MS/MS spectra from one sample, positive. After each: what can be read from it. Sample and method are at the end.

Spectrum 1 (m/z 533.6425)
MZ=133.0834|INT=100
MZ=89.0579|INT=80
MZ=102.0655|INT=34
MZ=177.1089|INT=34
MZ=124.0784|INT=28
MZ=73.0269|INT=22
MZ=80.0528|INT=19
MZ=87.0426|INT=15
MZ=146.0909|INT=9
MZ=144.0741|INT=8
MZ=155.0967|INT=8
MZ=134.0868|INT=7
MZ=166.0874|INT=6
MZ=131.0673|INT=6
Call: Small ions: 89.0579 C4H9O2+, 87.0426 C4H7O2+, 73.0269 C3H5O2+. Commonly read as 89.0579 (polyethylene glycol unit), though other structures fit. No confident formula. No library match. Elutes at 4.6 min.

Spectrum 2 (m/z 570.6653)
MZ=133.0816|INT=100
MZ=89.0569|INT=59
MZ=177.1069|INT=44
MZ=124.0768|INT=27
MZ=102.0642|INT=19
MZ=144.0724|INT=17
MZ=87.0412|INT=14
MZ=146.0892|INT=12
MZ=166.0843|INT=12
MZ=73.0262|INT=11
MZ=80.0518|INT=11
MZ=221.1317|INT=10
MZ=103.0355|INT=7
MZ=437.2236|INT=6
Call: Small ions: 124.0768 C7H10NO+, 102.0642 C3H8N3O+. No confident formula. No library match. Elutes at 4.7 min.

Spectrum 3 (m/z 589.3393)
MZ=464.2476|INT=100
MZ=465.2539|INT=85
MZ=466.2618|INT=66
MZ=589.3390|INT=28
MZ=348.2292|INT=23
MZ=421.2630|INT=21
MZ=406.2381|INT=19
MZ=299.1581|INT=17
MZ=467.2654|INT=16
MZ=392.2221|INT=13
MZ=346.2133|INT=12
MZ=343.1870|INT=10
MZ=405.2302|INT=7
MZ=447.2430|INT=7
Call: Ranked ion formulas (unconfirmed): C34H45N4O5+ (98% of fragment height). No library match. Elutes at 4.9 min.

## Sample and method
Organism: Homo sapiens
MS platform: maXis
Method: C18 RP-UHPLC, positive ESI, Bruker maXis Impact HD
Material: feces (swab extract)
Extract: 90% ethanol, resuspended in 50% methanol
Dataset: feeding study
Keywords: human, fecal, swab wash test
Repository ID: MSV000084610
